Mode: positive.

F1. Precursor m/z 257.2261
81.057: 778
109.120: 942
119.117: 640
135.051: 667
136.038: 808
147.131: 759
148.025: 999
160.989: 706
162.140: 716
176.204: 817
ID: Composition C19H29+; not identified further. A better scan would help confirm this. Much of the strong signal is not assigned to this ion. It comes off at 43.6 min.

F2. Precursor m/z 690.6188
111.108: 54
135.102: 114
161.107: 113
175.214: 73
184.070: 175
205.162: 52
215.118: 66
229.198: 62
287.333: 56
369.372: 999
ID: Tentatively the lipid CE 20:4 (C47H76O2, [M+NH4]+). It comes off at 43.6 min.

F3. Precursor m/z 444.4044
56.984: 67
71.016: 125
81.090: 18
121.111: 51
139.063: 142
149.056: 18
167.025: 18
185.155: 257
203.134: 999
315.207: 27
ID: Composition C26H54NO4+; not identified further. A better scan would help confirm this. Much of the strong signal is not assigned to this ion. It comes off at 43.7 min.

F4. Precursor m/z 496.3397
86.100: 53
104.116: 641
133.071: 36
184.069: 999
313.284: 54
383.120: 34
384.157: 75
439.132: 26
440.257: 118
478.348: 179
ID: Tentative composition C24H51NO7P+. It comes off at 43.6 min.

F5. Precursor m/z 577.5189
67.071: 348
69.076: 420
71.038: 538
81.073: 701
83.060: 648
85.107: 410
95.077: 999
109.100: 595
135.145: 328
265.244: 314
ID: Composition C37H69O4+; not identified further. A better scan would help confirm this. Much of the strong signal is not assigned to this ion. It comes off at 43.6 min.

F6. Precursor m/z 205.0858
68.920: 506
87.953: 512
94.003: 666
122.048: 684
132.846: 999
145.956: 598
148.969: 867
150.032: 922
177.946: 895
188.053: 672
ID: No annotation. It comes off at 43.6 min.

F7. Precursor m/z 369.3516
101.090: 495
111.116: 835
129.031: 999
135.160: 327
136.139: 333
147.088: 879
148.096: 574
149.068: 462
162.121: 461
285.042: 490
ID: Tentative composition C27H45+. May be an in-source fragment. Much of the strong signal is not assigned to this ion. It comes off at 43.6 min.

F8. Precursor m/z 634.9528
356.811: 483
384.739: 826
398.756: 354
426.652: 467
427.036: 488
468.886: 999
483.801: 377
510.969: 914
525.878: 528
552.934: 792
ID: Likely inorganic or metal-containing ion. It comes off at 43.6 min.

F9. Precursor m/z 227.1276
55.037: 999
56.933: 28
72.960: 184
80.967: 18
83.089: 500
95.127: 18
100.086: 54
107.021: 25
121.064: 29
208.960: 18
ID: Composition C12H19O4+; not identified further. A better scan would help confirm this. Much of the strong signal is not assigned to this ion. It comes off at 43.6 min.

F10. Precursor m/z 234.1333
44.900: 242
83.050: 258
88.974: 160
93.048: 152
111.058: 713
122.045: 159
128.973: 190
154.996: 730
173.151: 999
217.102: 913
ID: Unassigned. It comes off at 43.6 min.

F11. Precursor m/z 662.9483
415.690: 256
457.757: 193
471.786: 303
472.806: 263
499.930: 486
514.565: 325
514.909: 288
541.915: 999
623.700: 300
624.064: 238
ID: Likely inorganic or metal-containing ion. It comes off at 43.7 min.

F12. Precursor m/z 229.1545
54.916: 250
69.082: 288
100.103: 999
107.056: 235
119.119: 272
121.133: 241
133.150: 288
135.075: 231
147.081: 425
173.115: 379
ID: Tentative composition C11H21N2O3+. A better scan would help confirm this. It comes off at 43.6 min.

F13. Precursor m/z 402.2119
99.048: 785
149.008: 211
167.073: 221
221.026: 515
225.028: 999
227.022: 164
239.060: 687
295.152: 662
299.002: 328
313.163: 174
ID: Likely siloxane background ion. A better scan would help confirm this. It comes off at 43.6 min.

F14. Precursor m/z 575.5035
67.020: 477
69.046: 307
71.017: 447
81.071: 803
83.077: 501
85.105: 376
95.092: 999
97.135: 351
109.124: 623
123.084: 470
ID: Tentative composition C37H67O4+. Much of the strong signal is not assigned to this ion. It comes off at 43.6 min.

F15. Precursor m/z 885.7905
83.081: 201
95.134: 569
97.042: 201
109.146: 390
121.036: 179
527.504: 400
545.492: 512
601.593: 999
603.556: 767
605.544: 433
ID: Tentative composition C57H105O6+. It comes off at 43.6 min.

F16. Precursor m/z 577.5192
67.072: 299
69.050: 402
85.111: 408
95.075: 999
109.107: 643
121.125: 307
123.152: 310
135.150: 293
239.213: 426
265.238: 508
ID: Composition C37H69O4+; not identified further. A better scan would help confirm this. It comes off at 43.6 min.

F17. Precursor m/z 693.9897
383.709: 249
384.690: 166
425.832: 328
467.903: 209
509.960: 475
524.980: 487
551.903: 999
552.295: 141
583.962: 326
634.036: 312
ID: Likely inorganic or metal-containing ion. It comes off at 43.6 min.

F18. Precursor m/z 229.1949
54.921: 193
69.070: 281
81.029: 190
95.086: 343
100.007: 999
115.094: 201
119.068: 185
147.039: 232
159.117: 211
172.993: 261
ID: Tentative composition C17H25+. It comes off at 43.6 min.

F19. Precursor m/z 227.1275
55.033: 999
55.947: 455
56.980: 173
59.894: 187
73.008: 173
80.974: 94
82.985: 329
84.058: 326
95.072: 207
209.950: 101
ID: Tentative composition C12H19O4+. A better scan would help confirm this. Much of the strong signal is not assigned to this ion. It comes off at 43.6 min.

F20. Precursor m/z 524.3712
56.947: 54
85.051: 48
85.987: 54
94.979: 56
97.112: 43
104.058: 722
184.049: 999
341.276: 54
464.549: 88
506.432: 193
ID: Tentative composition C26H55NO7P+. A better scan would help confirm this. It comes off at 43.6 min.

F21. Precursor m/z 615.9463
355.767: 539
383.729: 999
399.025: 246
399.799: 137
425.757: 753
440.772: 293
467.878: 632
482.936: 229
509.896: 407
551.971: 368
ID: Likely inorganic or metal-containing ion. It comes off at 43.6 min.

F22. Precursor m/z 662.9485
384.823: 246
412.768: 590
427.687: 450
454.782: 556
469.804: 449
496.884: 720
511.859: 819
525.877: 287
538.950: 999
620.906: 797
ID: Likely inorganic or metal-containing ion. It comes off at 43.6 min.

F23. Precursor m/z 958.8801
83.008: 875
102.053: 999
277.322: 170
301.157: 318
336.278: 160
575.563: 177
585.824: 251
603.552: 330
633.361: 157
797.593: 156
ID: Tentative composition C61H116NO6+. It comes off at 43.6 min.

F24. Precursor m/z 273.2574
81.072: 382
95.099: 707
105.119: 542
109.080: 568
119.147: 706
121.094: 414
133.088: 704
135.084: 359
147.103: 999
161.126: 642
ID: Composition C20H33+; not identified further. A better scan would help confirm this. Much of the strong signal is not assigned to this ion. It comes off at 43.6 min.

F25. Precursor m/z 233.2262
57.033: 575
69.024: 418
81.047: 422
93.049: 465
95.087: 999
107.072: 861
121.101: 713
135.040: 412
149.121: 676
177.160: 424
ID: No confident match or formula. It comes off at 43.6 min.

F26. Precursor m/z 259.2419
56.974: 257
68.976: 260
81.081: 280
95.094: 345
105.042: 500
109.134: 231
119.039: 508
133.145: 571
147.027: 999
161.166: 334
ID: Composition C19H31+; not identified further. A better scan would help confirm this. Much of the strong signal is not assigned to this ion. It comes off at 43.6 min.

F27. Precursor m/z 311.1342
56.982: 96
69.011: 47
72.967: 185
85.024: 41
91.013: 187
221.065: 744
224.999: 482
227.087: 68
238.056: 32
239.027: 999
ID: Likely siloxane background ion. A better scan would help confirm this. It comes off at 43.7 min.

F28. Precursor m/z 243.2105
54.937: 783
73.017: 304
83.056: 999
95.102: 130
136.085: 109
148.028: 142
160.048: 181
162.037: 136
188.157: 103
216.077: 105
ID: Tentative composition C18H27+. A better scan would help confirm this. Much of the strong signal is not assigned to this ion. It comes off at 43.6 min.

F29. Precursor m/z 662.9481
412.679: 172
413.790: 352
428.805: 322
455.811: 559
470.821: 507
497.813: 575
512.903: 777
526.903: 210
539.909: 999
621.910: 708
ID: Likely inorganic or metal-containing ion. It comes off at 43.6 min.

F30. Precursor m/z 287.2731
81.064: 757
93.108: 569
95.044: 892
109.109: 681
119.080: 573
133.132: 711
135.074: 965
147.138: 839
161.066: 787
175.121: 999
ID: Composition C21H35+; not identified further. A better scan would help confirm this. Much of the strong signal is not assigned to this ion. It comes off at 43.6 min.

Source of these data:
Organism or sample type: Homo sapiens
Acquired on: Orbitrap Eclipse
Study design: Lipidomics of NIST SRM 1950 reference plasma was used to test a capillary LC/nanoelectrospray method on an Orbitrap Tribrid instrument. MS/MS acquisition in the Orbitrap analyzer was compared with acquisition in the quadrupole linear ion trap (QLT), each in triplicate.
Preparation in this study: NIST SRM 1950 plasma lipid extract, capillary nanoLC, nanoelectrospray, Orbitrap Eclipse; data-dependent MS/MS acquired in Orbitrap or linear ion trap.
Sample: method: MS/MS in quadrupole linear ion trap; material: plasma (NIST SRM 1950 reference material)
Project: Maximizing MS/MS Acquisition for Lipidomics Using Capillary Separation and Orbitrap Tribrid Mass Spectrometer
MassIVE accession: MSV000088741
